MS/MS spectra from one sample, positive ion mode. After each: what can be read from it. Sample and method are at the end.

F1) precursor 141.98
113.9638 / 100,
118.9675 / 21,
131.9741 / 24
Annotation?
Reads as inorganic or metal-containing ion. Estimated probability 0.80. RT 415 s.

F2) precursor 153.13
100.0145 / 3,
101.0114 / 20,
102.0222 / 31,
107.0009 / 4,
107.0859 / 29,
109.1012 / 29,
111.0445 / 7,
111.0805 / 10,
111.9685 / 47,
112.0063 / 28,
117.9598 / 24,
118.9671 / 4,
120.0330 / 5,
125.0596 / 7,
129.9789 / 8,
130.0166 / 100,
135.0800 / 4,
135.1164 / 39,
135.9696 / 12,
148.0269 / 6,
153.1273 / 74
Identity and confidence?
No confident match or formula. RT 389 s.

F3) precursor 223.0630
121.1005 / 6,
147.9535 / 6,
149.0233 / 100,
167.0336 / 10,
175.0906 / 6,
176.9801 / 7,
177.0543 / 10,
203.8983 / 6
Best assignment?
Reads as calcium adduct ion (CaC10H15O3+). Estimated probability 0.80. RT 383 s.

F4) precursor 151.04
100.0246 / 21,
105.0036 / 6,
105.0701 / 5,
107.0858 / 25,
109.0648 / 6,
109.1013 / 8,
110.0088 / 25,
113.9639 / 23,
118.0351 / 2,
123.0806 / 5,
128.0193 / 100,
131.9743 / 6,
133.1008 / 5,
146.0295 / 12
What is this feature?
Not annotated. RT 412 s.

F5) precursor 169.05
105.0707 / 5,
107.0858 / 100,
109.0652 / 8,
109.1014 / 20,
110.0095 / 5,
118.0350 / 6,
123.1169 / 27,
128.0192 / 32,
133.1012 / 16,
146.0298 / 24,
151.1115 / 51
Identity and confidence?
Unassigned. RT 378 s.

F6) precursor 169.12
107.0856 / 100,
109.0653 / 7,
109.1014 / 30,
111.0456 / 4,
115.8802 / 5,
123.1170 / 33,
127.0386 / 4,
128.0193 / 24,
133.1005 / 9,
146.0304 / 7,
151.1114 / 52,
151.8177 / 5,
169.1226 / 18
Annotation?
Unknown. RT 410 s.

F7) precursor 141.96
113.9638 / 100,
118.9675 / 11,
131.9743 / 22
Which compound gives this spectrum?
Reads as inorganic or metal-containing ion. Estimated probability 0.80. RT 382 s.

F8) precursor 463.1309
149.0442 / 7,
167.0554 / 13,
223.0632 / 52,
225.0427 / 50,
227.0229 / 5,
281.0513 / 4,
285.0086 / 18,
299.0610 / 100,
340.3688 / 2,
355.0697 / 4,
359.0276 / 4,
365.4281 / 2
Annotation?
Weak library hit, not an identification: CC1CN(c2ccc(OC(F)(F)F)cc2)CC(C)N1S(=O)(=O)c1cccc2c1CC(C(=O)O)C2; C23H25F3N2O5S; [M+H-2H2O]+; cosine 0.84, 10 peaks. RT 382 s.

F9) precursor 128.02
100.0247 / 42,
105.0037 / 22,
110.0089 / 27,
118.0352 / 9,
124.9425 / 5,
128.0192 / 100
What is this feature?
Unknown. RT 365 s.

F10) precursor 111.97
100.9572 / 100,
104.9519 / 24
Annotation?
Reads as inorganic or metal-containing ion. Estimated probability 0.80. RT 406 s.

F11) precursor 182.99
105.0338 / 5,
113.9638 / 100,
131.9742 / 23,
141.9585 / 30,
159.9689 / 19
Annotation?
Reads as inorganic or metal-containing ion. Estimated probability 0.80. RT 381 s.

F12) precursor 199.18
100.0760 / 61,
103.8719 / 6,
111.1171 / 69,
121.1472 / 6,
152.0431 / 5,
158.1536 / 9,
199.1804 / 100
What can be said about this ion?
Low-mass fragments fit 111.1171 C8H15+. RT 389 s.

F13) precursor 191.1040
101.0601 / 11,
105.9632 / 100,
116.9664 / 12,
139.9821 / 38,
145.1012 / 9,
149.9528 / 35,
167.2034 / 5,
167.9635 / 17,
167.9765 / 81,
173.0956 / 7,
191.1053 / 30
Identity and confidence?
Reads as inorganic or metal-containing ion. A better scan would help confirm this. Estimated probability 0.77. RT 395 s.

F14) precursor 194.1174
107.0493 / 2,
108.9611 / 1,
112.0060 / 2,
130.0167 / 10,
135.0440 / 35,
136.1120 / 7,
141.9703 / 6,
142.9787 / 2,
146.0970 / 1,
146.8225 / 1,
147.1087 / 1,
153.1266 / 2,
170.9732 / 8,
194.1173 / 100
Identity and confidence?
Low-mass fragments fit 136.1120 C9H14N+. RT 372 s.

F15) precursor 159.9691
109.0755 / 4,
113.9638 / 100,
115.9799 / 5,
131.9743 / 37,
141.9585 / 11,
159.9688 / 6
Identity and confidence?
Unassigned. RT 393 s.

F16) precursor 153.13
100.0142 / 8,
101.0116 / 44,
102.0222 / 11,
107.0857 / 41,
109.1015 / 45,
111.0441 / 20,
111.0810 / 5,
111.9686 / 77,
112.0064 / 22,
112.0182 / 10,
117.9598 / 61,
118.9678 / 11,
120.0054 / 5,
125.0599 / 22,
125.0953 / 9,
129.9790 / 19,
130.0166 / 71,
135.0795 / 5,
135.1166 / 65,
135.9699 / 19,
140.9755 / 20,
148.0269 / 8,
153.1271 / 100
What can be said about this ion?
No annotation. RT 413 s.

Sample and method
Mass spectrometer: qExactive
This injection: run type: blank; method: C18 reversed phase, positive mode, QExactive, data-dependent MS/MS
Project: Fermentation Festival Samples GNPS
Keywords: Fermentation
